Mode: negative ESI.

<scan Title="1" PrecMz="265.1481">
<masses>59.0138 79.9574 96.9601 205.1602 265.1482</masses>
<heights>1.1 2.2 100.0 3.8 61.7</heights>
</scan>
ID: [M-H]- of C12H26O4S; probably Dodecyl sulfate, CCCCCCCCCCCCOS(=O)(=O)O or a near isomer. Estimated probability 0.80. Collision energy 27.5.
Chance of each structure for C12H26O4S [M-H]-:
- 0.80 Dodecyl sulfate, CCCCCCCCCCCCOS(=O)(=O)O
- 0.20 other

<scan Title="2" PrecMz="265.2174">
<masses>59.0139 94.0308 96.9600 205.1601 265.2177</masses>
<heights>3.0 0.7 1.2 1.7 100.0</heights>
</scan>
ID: Assigned ions: 205.1601 C14H21O-, 59.0139 C2H3O2-. Tentative composition C17H29O2-. Estimated probability 0.74. Collision energy 27.5.

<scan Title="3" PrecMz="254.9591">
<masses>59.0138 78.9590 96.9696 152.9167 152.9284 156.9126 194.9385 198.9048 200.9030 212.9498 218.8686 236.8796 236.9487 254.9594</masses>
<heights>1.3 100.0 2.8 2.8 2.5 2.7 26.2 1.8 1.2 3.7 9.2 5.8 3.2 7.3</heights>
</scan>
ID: Likely inorganic or metal-containing ion. Estimated probability 0.80. Collision energy 27.5.

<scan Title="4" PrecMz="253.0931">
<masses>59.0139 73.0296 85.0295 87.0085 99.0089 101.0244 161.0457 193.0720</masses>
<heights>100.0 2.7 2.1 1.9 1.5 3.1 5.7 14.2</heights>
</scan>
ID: Precursor loses C2H4O2 to 193.0720. Likely formula C7H14O6 ([M+CH3COO]-, ion C9H17O8-). Likely class: Organooxygen compounds. Estimated probability 0.87. Collision energy 27.5.
Chance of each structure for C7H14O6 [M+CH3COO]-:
- 0.43 Quebrachitol, COC1C(O)C(O)C(O)C(O)C1O
- 0.06 Methyl beta-galactoside, COC1OC(CO)C(O)C(O)C1O
- 0.05 6-O-Methyl-galactopyranose, COCC1OC(O)C(O)C(O)C1O
- 0.46 other

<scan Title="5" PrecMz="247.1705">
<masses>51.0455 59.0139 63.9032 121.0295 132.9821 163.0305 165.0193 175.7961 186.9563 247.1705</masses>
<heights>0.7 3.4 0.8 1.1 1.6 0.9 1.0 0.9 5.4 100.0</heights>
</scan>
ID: Tentative composition C16H23O2-. Collision energy 27.5.

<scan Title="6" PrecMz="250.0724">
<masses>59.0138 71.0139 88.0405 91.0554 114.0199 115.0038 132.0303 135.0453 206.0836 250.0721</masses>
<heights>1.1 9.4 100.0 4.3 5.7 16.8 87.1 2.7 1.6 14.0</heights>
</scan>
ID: Assigned ions: 132.0303 C4H6NO4-, 88.0405 C3H6NO2-. Likely Phenylacetylaspartic acid, O=C(O)CC(NC(=O)Cc1ccccc1)C(=O)O (C12H13NO5, [M-H]-). Likely class: Carboxylic acids and derivatives. Estimated probability 0.85. Collision energy 27.5.
Chance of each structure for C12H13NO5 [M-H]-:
- 0.85 Phenylacetylaspartic acid, O=C(O)CC(NC(=O)Cc1ccccc1)C(=O)O
- 0.15 other

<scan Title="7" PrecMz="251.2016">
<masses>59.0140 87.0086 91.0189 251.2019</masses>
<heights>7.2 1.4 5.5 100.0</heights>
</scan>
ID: Tentative composition C16H27O2-. Estimated probability 0.54. Collision energy 27.5.
Chance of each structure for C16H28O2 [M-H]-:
- 0.28 tetradeca-9,12-dienyl acetate, CC=CCC=CCCCCCCCCOC(C)=O
- 0.72 other

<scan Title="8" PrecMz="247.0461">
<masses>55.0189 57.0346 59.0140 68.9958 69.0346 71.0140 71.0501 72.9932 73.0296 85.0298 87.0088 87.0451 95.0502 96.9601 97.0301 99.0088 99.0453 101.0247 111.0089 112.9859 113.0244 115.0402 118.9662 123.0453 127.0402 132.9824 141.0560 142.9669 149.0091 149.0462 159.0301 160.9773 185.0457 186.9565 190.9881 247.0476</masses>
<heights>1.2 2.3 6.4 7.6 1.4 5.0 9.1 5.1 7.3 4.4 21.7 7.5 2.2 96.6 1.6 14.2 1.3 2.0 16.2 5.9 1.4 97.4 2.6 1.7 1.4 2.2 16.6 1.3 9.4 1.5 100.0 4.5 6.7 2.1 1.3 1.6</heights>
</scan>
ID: Tentative composition C9H11O8-. Estimated probability 0.68. Collision energy 27.5.

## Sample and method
Study organism: Cercis glabra
MS platform: Q Exactive
Dataset: Reference metabolome of Cercis glabra, several tissues, redundant spectra removed
